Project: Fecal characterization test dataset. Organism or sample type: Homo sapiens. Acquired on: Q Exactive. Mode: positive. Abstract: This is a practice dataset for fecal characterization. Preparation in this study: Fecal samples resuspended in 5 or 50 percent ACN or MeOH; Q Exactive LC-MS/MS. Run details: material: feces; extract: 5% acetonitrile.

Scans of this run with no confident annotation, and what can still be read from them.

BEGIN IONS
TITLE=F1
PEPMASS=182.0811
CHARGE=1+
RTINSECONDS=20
91.054 9 C7H7+ benzyl/tropylium
119.049 27 C8H7O+ (loss of CH5NO2)
123.044 43 C7H7O2+ (loss of C2H5NO)
131.019 22
136.076 100 C8H10NO+ tyrosine immonium
147.044 20 C9H7O2+ (loss of H2O + NH3)
149.029 6
154.035 33
165.055 34 C9H9O3+ (loss of NH3)
177.024 8
END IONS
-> [M+H]+ of C9H11NO3, probably Tyrosine, NC(Cc1ccc(O)cc1)C(=O)O. Likely class: Carboxylic acids and derivatives.
Candidates for C9H11NO3 [M+H]+, with the chance of each: Tyrosine, NC(Cc1ccc(O)cc1)C(=O)O 81%; none of these 19%

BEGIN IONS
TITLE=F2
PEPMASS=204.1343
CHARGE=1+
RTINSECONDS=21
70.065 27 C4H8N+ (loss of C4H10N2O3)
84.045 23 C4H6NO+ (loss of C4H12N2O2)
85.028 21 C4H5O2+ (loss of C4H13N3O)
116.071 24 C5H10NO2+ (loss of C3H8N2O)
126.055 30 C6H8NO2+ (loss of C2H10N2O)
138.055 23
154.035 21
158.129 56 C7H16N3O+ (loss of CH2O2)
187.009 35
204.135 100 C8H18N3O3+ (precursor)
END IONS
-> Ion C8H18N3O3+, likely [M+H]+ of C8H17N3O3; structure open.

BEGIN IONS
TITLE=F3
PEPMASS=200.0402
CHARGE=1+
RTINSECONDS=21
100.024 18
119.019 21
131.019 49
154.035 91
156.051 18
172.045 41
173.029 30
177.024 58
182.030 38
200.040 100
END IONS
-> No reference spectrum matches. No confident formula. Mass differences fit H2O to 182.030, HCN to 173.029, CO to 172.045, CH2O2 to 154.035.

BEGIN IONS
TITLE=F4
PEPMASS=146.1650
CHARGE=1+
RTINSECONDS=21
60.081 19 C3H10N+ (loss of C4H10N2)
72.081 100 C4H10N+ (loss of C3H10N2)
84.081 43
86.060 12
87.044 51
100.112 77 C6H14N+ (loss of CH6N2)
112.112 26
119.049 43
128.107 13
130.086 12
END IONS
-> [M+H]+ of C7H19N3; best candidate, uncertain: spermidine, NCCCCNCCCN.
Candidates for C7H19N3 [M+H]+, with the chance of each: spermidine, NCCCCNCCCN 65%; none of these 35%

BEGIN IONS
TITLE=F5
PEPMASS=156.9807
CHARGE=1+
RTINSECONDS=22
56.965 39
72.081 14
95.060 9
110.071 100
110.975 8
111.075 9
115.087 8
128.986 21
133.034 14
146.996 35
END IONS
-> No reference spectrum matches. No confident formula. Mass differences fit CO to 128.986.

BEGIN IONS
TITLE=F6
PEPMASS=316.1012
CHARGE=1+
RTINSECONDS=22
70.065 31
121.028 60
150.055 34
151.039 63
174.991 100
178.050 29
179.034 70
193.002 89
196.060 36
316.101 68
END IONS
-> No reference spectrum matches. No confident formula. Low-mass fragments fit 70.065 C4H8N+. Often a marker: 70.065 (proline immonium); isomers are possible.

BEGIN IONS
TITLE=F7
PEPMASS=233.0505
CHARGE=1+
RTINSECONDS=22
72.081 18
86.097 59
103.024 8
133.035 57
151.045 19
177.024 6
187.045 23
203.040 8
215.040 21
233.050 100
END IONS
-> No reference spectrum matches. No confident formula. Mass differences fit H2O to 215.040, CH2O to 203.040, CH2O2 to 187.045.

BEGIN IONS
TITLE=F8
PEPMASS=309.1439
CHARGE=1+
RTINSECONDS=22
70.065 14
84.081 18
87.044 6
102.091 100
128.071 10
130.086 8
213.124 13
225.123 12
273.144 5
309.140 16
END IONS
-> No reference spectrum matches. Formula candidates: C15H21N2O5+, score 0.65. The first would be C15H20N2O5 as [M+H]+. If C15H21N2O5+: fragment formulas: 225.123 C11H17N2O3+, 213.124 C10H17N2O3+, 130.086 C6H12NO2+, 128.071 C6H10NO2+, 102.091 C5H12NO+, 87.044 C4H7O2+, 84.081 C5H10N+, 70.065 C4H8N+.

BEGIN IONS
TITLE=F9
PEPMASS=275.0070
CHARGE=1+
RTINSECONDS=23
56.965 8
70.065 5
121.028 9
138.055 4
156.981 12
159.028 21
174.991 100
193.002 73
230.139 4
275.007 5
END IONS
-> Reads as metal adduct ion. This scan alone may not settle the call.

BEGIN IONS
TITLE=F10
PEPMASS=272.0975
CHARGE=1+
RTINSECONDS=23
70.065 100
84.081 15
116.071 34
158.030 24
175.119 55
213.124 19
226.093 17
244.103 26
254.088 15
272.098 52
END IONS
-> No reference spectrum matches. No confident formula. Mass differences fit H2O to 254.088, CO to 244.103, CH2O2 to 226.093. Low-mass fragments fit 70.065 C4H8N+. Often a marker: 70.065 (proline immonium); isomers are possible.

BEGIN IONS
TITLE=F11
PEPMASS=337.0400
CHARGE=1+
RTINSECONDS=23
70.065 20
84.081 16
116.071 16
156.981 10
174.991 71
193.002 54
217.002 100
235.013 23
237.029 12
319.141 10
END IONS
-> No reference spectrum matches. No confident formula. Low-mass fragments fit 116.071 C5H10NO2+, 84.081 C5H10N+, 70.065 C4H8N+. Often a marker: 84.081 (lysine or pipecolate immonium), 70.065 (proline immonium); isomers are possible.

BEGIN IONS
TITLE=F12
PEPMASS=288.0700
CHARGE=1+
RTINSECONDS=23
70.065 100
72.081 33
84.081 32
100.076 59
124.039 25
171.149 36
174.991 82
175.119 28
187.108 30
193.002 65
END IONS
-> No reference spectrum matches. No confident formula. Low-mass fragments fit 124.039 C6H6NO2+, 100.076 C5H10NO+, 84.081 C5H10N+, 72.081 C4H10N+, 70.065 C4H8N+. Often a marker: 84.081 (lysine or pipecolate immonium), 70.065 (proline immonium); isomers are possible.

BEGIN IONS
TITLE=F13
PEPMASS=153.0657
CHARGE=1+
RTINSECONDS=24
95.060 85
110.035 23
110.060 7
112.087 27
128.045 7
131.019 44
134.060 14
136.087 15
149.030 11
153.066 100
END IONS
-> Ion C7H9N2O2+, likely [M+H]+ of C7H8N2O2; structure open.

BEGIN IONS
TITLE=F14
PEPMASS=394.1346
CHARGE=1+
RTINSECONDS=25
70.065 25 C4H8N+
84.081 32 C5H10N+
86.096 26 C5H12N+
150.055 36 C8H8NO2+
151.039 39 C8H7O3+
166.072 31
178.050 49 C9H8NO3+
179.034 100 C9H7O4+
196.061 45 C9H10NO4+ (loss of C6H14O7)
376.120 25
END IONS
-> Tentatively CC(=O)NC1C(O)CC(O)(C(=O)O)OC1C(OC(C)=O)C(O)COC(C)=O or a related isomer (C15H23NO11, [M+H]+).
Candidates for C15H23NO11 [M+H]+, with the chance of each: CC(=O)NC1C(O)CC(O)(C(=O)O)OC1C(OC(C)=O)C(O)COC(C)=O 37%; CC(=O)NC1C(O)CC(O)(C(=O)O)OC1C(O)C(COC(C)=O)OC(C)=O 14%; CC(=O)NC(C(O)CC(=O)C(=O)O)C(O)C(OC(C)=O)C(O)COC(C)=O 6%; CC(=O)NC(C(O)CC(=O)C(=O)O)C(O)C(O)C(COC(C)=O)OC(C)=O 4%; none of these 39%

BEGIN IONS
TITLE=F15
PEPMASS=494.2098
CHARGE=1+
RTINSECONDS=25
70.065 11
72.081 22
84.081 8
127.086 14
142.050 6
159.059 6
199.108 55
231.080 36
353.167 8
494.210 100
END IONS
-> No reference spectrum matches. Formula candidates: C27H32N3O4S+, score 0.37. Low-mass fragments fit 142.050 C6H8NO3+, 127.086 C6H11N2O+, 84.081 C5H10N+, 72.081 C4H10N+, 70.065 C4H8N+. Often a marker: 70.065 (proline immonium); isomers are possible.

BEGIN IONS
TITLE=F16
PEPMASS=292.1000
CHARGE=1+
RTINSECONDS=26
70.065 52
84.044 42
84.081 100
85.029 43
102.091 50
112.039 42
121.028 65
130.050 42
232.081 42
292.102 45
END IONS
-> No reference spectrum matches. Formula candidates: C15H18NO3S+, score 0.61; C9H19NNaO8+, score 0.25. The first would be C15H17NO3S as [M+H]+. If C15H18NO3S+: fragments: 130.050 C5H8NO3+, 121.028 C7H5O2+, 112.039 C5H6NO2+, 102.091 C5H12NO+, 85.029 C4H5O2+, 84.081 C5H10N+, 84.044 C4H6NO+, 70.065 C4H8N+.

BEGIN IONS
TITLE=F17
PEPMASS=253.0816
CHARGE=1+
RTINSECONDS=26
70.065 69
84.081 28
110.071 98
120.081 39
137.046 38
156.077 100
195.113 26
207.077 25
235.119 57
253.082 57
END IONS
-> Ion formula C11H13N2O5+; adduct and structure open. This scan alone may not settle the call.

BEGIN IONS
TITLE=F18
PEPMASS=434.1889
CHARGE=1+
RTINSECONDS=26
70.065 8 C4H8N+
72.081 18 C4H10N+
127.087 17 C6H11N2O+
169.097 42 C8H13N2O2+
201.069 25
240.171 5 C12H22N3O2+ (loss of C5H10N2O2S2)
306.130 7 C12H24N3O2S2+ (loss of C5H8N2O2)
323.157 13 C12H27N4O2S2+ (loss of C5H5NO2)
416.178 7 C17H30N5O3S2+ (loss of H2O)
434.189 100 C17H32N5O4S2+ (precursor)
END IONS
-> Ion C17H32N5O4S2+, likely [M+H]+ of C17H31N5O4S2; structure open.

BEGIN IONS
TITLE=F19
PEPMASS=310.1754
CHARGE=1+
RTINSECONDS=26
70.065 90 C4H8N+
84.081 14 C5H10N+
98.060 22 C5H8NO+
102.091 34 C5H12NO+
116.071 25 C5H10NO2+ (loss of C10H14N2O2)
122.071 10 C6H8N3+ (loss of C9H16O4)
126.055 27 C6H8NO2+ (loss of C9H16N2O2)
195.113 15 C10H15N2O2+ (loss of C5H9NO2)
213.123 100 C10H17N2O3+ (loss of C5H7NO)
310.176 37 C15H24N3O4+ (precursor)
END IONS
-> Likely Pro-Pro-Pro, O=C(O)C1CCCN1C(=O)C1CCCN1C(=O)C1CCCN1 or a close isomer (C15H23N3O4, [M+H]+).
Candidates for C15H23N3O4 [M+H]+, with the chance of each: Pro-Pro-Pro, O=C(O)C1CCCN1C(=O)C1CCCN1C(=O)C1CCCN1 76%; none of these 24%

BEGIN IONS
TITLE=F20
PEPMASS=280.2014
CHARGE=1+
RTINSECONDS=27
84.081 16 C5H10N+ (loss of C10H16N2O2)
88.039 5 C3H6NO2+ (loss of C12H20N2)
130.086 7 C6H12NO2+ (loss of C9H14N2)
151.123 20 C9H15N2+ (loss of C6H11NO2)
186.076 8
234.079 5
235.180 49 C14H23N2O+ (loss of CH3NO)
236.184 5
262.129 7
280.202 100 C15H26N3O2+ (precursor)
END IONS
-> Best ion formula, uncertain: C15H26N3O2+.

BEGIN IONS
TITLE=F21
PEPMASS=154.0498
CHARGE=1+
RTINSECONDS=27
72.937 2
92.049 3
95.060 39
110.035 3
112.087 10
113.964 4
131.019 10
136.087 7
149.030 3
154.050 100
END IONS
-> Best ion formula, uncertain: C7H8NO3+.

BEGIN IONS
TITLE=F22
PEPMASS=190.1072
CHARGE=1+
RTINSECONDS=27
60.081 33 C3H10N+ (loss of C5H6O4)
84.081 83 C5H10N+ (loss of C3H6O4)
85.065 45 C5H9O+ (loss of C3H7NO3)
86.096 40 C5H12N+ (loss of C3H4O4)
102.091 46 C5H12NO+ (loss of C3H4O3)
126.091 39 C7H12NO+ (loss of CH2O2 + H2O)
130.086 42 C6H12NO2+ (loss of C2H4O2)
144.102 80 C7H14NO2+ (loss of CH2O2)
144.138 100
190.107 35 C8H16NO4+ (precursor)
END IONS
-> Ion formula C8H16NO4+; adduct and structure open.

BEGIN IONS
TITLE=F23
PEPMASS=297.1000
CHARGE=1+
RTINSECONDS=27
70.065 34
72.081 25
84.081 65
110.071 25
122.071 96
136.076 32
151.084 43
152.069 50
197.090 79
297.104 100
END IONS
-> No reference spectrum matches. No confident formula. Low-mass fragments fit 136.076 C8H10NO+, 122.071 C6H8N3+, 110.071 C5H8N3+, 84.081 C5H10N+, 72.081 C4H10N+, 70.065 C4H8N+. Often a marker: 136.076 (tyrosine immonium), 110.071 (histidine immonium), 84.081 (lysine or pipecolate immonium); isomers are possible.

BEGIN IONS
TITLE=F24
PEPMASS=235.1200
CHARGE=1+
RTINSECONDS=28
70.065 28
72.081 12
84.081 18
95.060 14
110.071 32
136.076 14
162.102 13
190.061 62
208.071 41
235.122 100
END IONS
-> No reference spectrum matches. No confident formula. Low-mass fragments fit 162.102 C9H12N3+, 136.076 C8H10NO+, 110.071 C5H8N3+, 95.060 C5H7N2+, 84.081 C5H10N+, 72.081 C4H10N+, 70.065 C4H8N+. Often a marker: 136.076 (tyrosine immonium), 110.071 (histidine immonium), 84.081 (lysine or pipecolate immonium); isomers are possible.

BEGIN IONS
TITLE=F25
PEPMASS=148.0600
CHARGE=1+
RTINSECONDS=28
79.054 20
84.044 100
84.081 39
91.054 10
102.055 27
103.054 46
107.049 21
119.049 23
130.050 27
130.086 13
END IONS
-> [M+H]+ of C5H9NO4, probably glutamic acid, NC(CCC(=O)O)C(=O)O.

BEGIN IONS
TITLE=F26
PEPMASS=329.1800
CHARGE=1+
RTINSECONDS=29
70.065 100 C4H8N+
72.081 24 C4H10N+
184.108 13 C8H14N3O2+ (loss of C6H11NO3)
212.103 11 C9H14N3O3+ (loss of C5H11NO2)
215.139 56 C10H19N2O3+ (loss of C4H6N2O2)
225.123 44 C11H17N2O3+ (loss of C3H8N2O2)
253.118 33 C12H17N2O4+ (loss of C2H8N2O)
295.128 61
312.155 19 C14H22N3O5+ (loss of NH3)
329.177 12
END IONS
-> Tentatively Asn-Pro-Val, CC(C)C(NC(=O)C1CCCN1C(=O)C(N)CC(N)=O)C(=O)O or a related isomer (C14H24N4O5, [M+H]+).
Candidates for C14H24N4O5 [M+H]+, with the chance of each: Asn-Pro-Val, CC(C)C(NC(=O)C1CCCN1C(=O)C(N)CC(N)=O)C(=O)O 70%; none of these 30%

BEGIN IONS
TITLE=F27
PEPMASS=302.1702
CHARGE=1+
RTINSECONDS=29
60.045 12 C2H6NO+
70.065 100 C4H8N+
72.081 15 C4H10N+
118.086 4 C5H12NO2+ (loss of C8H12N2O3)
127.039 4 C6H7O3+ (loss of C7H17N3O2)
157.097 59 C7H13N2O2+ (loss of C6H11NO3)
185.092 34 C8H13N2O3+ (loss of C5H11NO2)
215.139 65 C10H19N2O3+ (loss of C3H5NO2)
243.170 5 C12H23N2O3+ (loss of CHNO2)
302.170 13 C13H24N3O5+ (precursor)
END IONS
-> Likely Ser-Pro-Val, CC(C)C(NC(=O)C1CCCN1C(=O)C(N)CO)C(=O)O or a close isomer (C13H23N3O5, [M+H]+). Likely class: Carboxylic acids and derivatives.
Candidates for C13H23N3O5 [M+H]+, with the chance of each: Ser-Pro-Val, CC(C)C(NC(=O)C1CCCN1C(=O)C(N)CO)C(=O)O 73%; none of these 27%

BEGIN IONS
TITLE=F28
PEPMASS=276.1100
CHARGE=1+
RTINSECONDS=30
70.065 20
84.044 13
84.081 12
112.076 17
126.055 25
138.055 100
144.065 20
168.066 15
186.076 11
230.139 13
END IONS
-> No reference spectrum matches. No confident formula. Low-mass fragments fit 168.066 C8H10NO3+, 144.065 C6H10NO3+, 138.055 C7H8NO2+, 126.055 C6H8NO2+, 112.076 C6H10NO+, 84.081 C5H10N+, 84.044 C4H6NO+, 70.065 C4H8N+. Often a marker: 70.065 (proline immonium); isomers are possible.

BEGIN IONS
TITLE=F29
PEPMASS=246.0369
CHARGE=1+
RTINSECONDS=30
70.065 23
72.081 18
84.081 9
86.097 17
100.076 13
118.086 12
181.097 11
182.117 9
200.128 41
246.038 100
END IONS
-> Ion formula C10H9NNaO5+; adduct and structure open. This ion alone may not settle the call.

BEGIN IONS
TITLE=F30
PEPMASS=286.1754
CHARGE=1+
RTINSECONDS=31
70.065 100 C4H8N+
72.081 6 C4H10N+
84.081 4
124.039 4
141.102 41 C7H13N2O+ (loss of C6H11NO3)
169.097 27 C8H13N2O2+ (loss of C5H11NO2)
187.108 6 C8H15N2O3+ (loss of C5H9NO)
215.139 77 C10H19N2O3+ (loss of C3H5NO)
216.143 4
286.176 12 C13H24N3O4+ (precursor)
END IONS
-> Tentatively Ala-Pro-Val, CC(N)C(=O)N1CCCC1C(=O)NC(C(=O)O)C(C)C or a related isomer (C13H23N3O4, [M+H]+). Likely class: Carboxylic acids and derivatives.
Candidates for C13H23N3O4 [M+H]+, with the chance of each: Ala-Pro-Val, CC(N)C(=O)N1CCCC1C(=O)NC(C(=O)O)C(C)C 65%; none of these 35%

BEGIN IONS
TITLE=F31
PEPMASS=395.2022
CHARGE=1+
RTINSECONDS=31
58.066 14 C3H8N+
74.060 16 C3H8NO+
86.097 22 C5H12N+
110.060 13 C6H8NO+
132.102 22 C6H14NO2+
136.039 15 C7H6NO2+
215.139 13 C10H19N2O3+ (loss of C6H12O6)
233.150 16 C10H21N2O4+ (loss of C6H10O5)
311.160 100 C15H23N2O5+ (loss of CH8O4)
341.171 20 C16H25N2O6+ (loss of 3 H2O)
END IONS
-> Ion C16H31N2O9+, likely [M+H]+ of C16H30N2O9; structure open.

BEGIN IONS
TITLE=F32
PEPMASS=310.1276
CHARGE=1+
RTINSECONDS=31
70.065 96 C4H8N+
97.028 31 C5H5O2+
120.081 76 C8H10N+ (loss of C7H10O6)
122.071 29
132.081 51 C9H10N+ (loss of C6H10O6)
166.086 38 C9H12NO2+ (loss of C6H8O4)
213.123 100
264.123 58 C14H18NO4+ (loss of CH2O2)
292.118 69 C15H18NO5+ (loss of H2O)
310.128 45 C15H20NO6+ (precursor)
END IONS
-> Best ion formula, uncertain: C15H20NO6+. This scan alone may not settle the call.

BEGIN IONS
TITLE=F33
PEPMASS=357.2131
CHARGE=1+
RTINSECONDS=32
70.065 75 C4H8N+
84.081 22 C5H10N+
86.097 18 C5H12N+
130.050 23 C5H8NO3+
147.076 57 C5H11N2O3+
151.039 15 C8H7O3+
179.034 27 C9H7O4+ (loss of C7H22N4O)
183.149 12 C10H19N2O+ (loss of C6H10N2O4)
244.129 100 C10H18N3O4+ (loss of C6H11NO)
357.213 17 C16H29N4O5+ (precursor)
END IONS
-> Tentatively Ile-Pro-Gln, CCC(C)C(N)C(=O)N1CCCC1C(=O)NC(CCC(N)=O)C(=O)O or a related isomer (C16H28N4O5, [M+H]+).
Candidates for C16H28N4O5 [M+H]+, with the chance of each: Ile-Pro-Gln, CCC(C)C(N)C(=O)N1CCCC1C(=O)NC(CCC(N)=O)C(=O)O 38%; Leu-Pro-Gln, CC(C)CC(N)C(=O)N1CCCC1C(=O)NC(CCC(N)=O)C(=O)O 20%; none of these 42%

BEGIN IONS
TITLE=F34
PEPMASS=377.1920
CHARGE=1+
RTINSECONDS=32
58.066 16 C3H8N+
74.060 21 C3H8NO+
86.096 36 C5H12N+
97.028 14 C5H5O2+
132.102 26 C6H14NO2+
184.060 13 C8H10NO4+ (loss of C8H19NO4)
215.139 14 C10H19N2O3+ (loss of C6H10O5)
233.150 21 C10H21N2O4+ (loss of C6H8O4)
311.160 100 C15H23N2O5+ (loss of CH6O3)
341.171 25 C16H25N2O6+ (loss of 2 H2O)
END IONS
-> Best ion formula, uncertain: C16H29N2O8+.
